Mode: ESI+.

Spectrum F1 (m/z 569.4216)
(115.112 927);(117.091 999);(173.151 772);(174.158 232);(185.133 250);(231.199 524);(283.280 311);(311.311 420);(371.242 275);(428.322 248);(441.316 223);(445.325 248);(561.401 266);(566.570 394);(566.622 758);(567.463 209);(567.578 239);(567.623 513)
No confident match or formula. RT 8.8 min.

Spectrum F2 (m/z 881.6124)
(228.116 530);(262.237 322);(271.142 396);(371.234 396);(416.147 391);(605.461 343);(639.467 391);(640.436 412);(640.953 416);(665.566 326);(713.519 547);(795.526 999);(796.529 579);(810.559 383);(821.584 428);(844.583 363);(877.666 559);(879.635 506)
Losses from the precursor: C2H4O2 to 821.584. RT 9.1 min.

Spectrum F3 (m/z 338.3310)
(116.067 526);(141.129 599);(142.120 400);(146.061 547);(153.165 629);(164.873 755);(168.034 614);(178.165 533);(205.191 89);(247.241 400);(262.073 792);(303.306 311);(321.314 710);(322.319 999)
No annotation. RT 9.2 min.

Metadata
Organism: Homo sapiens
MS platform: maXis
Preparation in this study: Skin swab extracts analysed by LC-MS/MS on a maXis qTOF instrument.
Material: skin swab extract
Title: skin swabs
